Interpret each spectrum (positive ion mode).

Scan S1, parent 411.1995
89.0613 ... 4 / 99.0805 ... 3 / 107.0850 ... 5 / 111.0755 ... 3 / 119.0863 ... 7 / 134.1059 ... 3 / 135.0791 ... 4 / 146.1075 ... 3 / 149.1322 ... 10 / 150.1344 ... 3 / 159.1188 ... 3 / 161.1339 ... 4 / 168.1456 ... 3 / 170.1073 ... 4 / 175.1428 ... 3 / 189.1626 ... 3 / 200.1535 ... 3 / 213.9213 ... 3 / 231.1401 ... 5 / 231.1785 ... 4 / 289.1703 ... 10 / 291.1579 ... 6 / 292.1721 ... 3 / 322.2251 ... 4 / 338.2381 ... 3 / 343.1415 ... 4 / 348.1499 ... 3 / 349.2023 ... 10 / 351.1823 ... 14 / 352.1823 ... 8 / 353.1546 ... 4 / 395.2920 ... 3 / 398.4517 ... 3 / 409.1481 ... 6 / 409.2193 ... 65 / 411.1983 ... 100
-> Composition C19H32NaO8+; not identified further. A better scan would help confirm this. Retention 313 s.

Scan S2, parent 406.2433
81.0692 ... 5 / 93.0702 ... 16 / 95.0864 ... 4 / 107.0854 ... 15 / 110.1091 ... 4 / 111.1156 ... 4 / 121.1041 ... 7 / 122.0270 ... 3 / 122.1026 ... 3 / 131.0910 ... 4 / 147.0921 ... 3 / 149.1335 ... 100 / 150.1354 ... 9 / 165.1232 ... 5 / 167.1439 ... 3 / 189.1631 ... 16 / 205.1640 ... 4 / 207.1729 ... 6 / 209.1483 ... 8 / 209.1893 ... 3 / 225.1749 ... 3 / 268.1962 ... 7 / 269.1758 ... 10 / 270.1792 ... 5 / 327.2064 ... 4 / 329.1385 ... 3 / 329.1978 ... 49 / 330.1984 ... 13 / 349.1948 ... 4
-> Ion formula probably C19H36NO8+. A better scan would help confirm this. Retention 316 s.

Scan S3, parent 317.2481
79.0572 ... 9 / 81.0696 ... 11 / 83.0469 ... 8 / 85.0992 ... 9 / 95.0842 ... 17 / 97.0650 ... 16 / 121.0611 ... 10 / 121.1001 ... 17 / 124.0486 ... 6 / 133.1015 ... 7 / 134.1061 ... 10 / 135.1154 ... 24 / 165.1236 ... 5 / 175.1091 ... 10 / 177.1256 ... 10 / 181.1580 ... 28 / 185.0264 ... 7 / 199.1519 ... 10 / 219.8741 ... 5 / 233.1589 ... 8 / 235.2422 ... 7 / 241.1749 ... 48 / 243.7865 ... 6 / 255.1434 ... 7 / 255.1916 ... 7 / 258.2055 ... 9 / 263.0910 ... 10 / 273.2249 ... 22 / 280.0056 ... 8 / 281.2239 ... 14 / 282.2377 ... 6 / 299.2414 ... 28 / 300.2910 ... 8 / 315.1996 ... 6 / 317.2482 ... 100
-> Composition C21H33O2+; not identified further. Retention 317 s.

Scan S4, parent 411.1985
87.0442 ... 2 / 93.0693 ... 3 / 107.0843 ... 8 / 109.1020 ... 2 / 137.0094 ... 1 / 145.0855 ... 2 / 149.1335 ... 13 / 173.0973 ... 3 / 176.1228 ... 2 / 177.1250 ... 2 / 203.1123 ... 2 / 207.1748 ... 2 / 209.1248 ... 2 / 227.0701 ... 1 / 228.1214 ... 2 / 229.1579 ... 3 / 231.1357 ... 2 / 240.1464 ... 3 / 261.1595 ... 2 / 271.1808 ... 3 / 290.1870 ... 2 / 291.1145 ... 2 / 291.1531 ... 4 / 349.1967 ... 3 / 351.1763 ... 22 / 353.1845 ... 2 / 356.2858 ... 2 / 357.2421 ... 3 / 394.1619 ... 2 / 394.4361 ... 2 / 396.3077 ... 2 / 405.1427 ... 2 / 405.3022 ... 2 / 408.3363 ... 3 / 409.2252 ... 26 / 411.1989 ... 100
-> Ion formula probably C19H32NaO8+. Retention 312 s.

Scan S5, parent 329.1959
79.0534 ... 12 (C6H7+) / 83.0845 ... 3 / 93.0698 ... 13 (C7H9+) / 107.0847 ... 23 (C8H11+) / 108.0893 ... 6 / 121.1021 ... 7 / 149.1322 ... 100 (C11H17+ (loss of C6H12O6)) / 150.1348 ... 15 / 167.1474 ... 4 / 168.1448 ... 3 / 190.1663 ... 3 / 209.1559 ... 6 / 329.1933 ... 6
-> Ion C17H29O6+, likely [M+H]+ of C17H28O6; structure open. A better scan would help confirm this. (p = 0.78). Retention 318 s.

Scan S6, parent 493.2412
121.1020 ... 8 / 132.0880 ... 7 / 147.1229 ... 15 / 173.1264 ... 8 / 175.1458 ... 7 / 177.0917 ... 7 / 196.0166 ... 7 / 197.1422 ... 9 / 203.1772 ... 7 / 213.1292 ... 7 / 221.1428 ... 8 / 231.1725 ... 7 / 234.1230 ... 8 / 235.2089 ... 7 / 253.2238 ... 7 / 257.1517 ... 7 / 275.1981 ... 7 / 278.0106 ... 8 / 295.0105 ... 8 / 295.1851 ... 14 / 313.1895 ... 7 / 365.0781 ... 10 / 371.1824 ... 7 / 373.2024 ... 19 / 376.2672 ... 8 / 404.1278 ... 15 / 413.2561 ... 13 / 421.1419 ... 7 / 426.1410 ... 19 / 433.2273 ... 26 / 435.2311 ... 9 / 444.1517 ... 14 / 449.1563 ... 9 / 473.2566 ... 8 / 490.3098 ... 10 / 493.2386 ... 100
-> Ion formula probably C24H38NaO9+. A better scan would help confirm this. Retention 317 s.

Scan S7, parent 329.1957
79.0542 ... 4 (C6H7+) / 93.0683 ... 7 / 95.0846 ... 3 / 107.0863 ... 10 (C8H11+) / 121.1003 ... 10 (C9H13+) / 149.1323 ... 100 (C11H17+ (loss of C6H12O6)) / 150.1344 ... 13 / 189.1654 ... 4
-> Ion C17H29O6+, likely [M+H]+ of C17H28O6; structure open. Class: Carboxylic acids and derivatives. (p = 0.89). Retention 317 s.

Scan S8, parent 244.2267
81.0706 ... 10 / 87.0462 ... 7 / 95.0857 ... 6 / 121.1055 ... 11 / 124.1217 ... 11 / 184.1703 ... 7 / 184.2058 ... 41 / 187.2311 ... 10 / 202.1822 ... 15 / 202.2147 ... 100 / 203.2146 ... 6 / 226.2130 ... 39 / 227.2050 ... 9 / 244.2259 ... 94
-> Composition C14H30NO2+; not identified further. A better scan would help confirm this. Retention 318 s.

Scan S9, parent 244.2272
81.0690 ... 8 (C6H9+ (loss of C8H21NO2)) / 87.0492 ... 6 / 123.1163 ... 10 (C9H15+ (loss of C5H15NO2)) / 124.0859 ... 5 / 141.1293 ... 5 / 148.0781 ... 5 / 149.1316 ... 6 (C11H17+ (loss of C3H13NO2)) / 163.1449 ... 6 / 184.2075 ... 24 / 198.0409 ... 6 / 202.1589 ... 5 / 202.2160 ... 81 (C12H28NO+ (loss of C2H2O)) / 203.2183 ... 11 / 219.9974 ... 3 / 226.1801 ... 3 / 226.2154 ... 10 (C14H28NO+ (loss of H2O)) / 227.2176 ... 6 / 242.2930 ... 7 / 244.2281 ... 100 (C14H30NO2+ (precursor))
-> Composition C14H30NO2+; not identified further. A better scan would help confirm this. (p = 0.98). Retention 320 s.

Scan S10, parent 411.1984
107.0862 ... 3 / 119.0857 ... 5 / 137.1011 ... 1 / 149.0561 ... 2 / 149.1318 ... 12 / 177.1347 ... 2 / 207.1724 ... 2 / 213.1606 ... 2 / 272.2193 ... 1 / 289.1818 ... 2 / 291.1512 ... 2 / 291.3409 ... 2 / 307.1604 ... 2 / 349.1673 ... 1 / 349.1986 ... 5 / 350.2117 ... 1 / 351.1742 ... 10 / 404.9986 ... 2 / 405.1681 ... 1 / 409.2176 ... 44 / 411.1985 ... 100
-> Ion formula probably C19H32NaO8+. A better scan would help confirm this. Retention 315 s.

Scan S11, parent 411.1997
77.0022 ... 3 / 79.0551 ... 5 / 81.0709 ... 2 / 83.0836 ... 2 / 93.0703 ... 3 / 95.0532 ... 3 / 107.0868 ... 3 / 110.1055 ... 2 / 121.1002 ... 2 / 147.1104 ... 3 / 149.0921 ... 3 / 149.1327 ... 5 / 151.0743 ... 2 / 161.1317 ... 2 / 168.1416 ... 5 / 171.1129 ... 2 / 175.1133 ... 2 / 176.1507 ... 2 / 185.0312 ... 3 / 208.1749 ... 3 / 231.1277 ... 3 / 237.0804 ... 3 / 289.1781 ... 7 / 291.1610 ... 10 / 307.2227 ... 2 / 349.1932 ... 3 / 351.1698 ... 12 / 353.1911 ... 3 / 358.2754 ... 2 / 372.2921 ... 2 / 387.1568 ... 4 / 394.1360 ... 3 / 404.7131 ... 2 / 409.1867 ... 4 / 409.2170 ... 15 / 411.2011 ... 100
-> Composition C19H32NaO8+; not identified further. A better scan would help confirm this. Retention 311 s.

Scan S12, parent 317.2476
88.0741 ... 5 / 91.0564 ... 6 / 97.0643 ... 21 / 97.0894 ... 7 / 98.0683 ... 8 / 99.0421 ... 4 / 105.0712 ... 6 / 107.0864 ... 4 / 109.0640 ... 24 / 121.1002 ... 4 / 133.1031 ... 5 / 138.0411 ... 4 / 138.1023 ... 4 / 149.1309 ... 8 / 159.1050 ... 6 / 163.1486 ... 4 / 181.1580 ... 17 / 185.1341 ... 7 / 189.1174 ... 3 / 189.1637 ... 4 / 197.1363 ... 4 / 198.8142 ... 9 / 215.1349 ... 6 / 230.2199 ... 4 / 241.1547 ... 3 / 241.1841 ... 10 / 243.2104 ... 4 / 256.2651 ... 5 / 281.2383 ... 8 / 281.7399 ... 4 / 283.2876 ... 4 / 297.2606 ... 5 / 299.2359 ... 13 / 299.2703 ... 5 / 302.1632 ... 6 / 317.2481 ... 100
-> Composition C21H33O2+; not identified further. Retention 316 s.

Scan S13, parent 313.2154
85.1002 ... 14 (C6H13+) / 91.0541 ... 43 (C7H7+) / 92.0597 ... 12 / 95.0864 ... 7 / 105.0309 ... 8 / 107.0536 ... 12 / 113.0927 ... 8 / 119.0773 ... 7 / 121.0651 ... 100 (C8H9O+ (loss of C13H20O)) / 125.9650 ... 7 / 131.0946 ... 15 / 135.1167 ... 7 (C10H15+ (loss of C11H14O2)) / 145.0625 ... 7 / 147.0732 ... 13 / 149.0451 ... 8 / 149.1292 ... 10 / 159.0163 ... 7 / 161.0873 ... 9 / 161.1293 ... 10 / 163.1105 ... 8 (C11H15O+ (loss of C10H14O)) / 171.0792 ... 7 (C12H11O+ (loss of C9H18O)) / 176.1108 ... 7 / 176.1469 ... 8 / 179.1423 ... 8 (C12H19O+ (loss of C9H10O)) / 184.0702 ... 15 / 185.0266 ... 10 / 205.1617 ... 8 / 213.0549 ... 7 / 213.1508 ... 7 / 231.0707 ... 9 / 233.1873 ... 8 / 255.1497 ... 7 / 261.2139 ... 13 / 279.2319 ... 8 / 296.1995 ... 7 / 313.2157 ... 67 (C21H29O2+ (precursor))
-> Ion C21H29O2+, likely [M+H]+ of C21H28O2; structure open. (p = 0.71). Retention 315 s.
Chance of each structure for C21H28O2 [M+H]+: Delta(1)-progesterone, CC(=O)C1CCC2C3CCC4=CC(=O)C=CC4(C)C3CCC12C (0.32); Bisphenol G, CC(C)c1cc(C(C)(C)c2ccc(O)c(C(C)C)c2)ccc1O (0.09); something else (0.59)

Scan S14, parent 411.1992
79.0566 ... 2 / 83.0092 ... 1 (C2H4NaO2+) / 93.0691 ... 2 (C7H9+) / 107.0866 ... 3 / 108.0892 ... 1 / 121.0992 ... 1 / 149.1313 ... 13 (C11H17+) / 161.1326 ... 1 (C12H17+) / 166.1245 ... 1 / 167.1386 ... 1 / 181.1251 ... 1 / 189.1617 ... 1 / 229.1471 ... 1 / 231.1428 ... 1 / 231.1747 ... 2 (C16H23O+ (loss of C3H9NaO7)) / 289.1698 ... 2 / 291.1582 ... 4 (C17H23O4+ (loss of C2H9NaO4)) / 291.1884 ... 1 / 291.2141 ... 1 / 313.1976 ... 1 (C15H30NaO5+ (loss of C4H2O3)) / 349.1989 ... 2 (C18H30NaO5+ (loss of CH2O3)) / 350.2073 ... 1 / 351.1352 ... 1 / 351.1773 ... 12 (C17H28NaO6+ (loss of C2H4O2)) / 352.1740 ... 2 / 353.1840 ... 1 / 358.8777 ... 1 / 371.1508 ... 1 / 388.1508 ... 1 / 392.2977 ... 1 / 395.3561 ... 1 / 397.3273 ... 1 / 405.1611 ... 1 / 409.2215 ... 14 / 409.2938 ... 1 / 411.1983 ... 100 (C19H32NaO8+ (precursor))
-> Ion formula probably C19H32NaO8+. A better scan would help confirm this. (p = 0.89). Retention 320 s.

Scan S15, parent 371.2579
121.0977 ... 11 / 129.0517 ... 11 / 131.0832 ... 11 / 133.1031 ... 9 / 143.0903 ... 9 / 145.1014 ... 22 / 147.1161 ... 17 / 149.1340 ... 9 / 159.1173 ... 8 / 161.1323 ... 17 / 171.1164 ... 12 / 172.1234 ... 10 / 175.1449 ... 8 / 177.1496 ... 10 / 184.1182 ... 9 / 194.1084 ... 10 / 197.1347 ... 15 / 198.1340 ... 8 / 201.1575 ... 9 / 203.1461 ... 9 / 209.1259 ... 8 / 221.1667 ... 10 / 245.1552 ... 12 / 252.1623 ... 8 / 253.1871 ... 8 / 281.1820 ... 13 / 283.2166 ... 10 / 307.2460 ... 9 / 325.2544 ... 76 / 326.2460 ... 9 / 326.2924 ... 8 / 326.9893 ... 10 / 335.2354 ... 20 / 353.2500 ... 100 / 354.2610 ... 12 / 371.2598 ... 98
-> Composition C24H35O3+; not identified further. Retention 312 s.

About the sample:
Organism: Homo sapiens
Mass spectrometer: maXis impact HD
Study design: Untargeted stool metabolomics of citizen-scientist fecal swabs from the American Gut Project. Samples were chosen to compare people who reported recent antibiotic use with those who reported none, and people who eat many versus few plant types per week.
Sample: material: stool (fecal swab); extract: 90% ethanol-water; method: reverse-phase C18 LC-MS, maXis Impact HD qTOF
Study: American Gut Phase 1 - Metabolomics
Tags: human, stool, fecal, metabolome
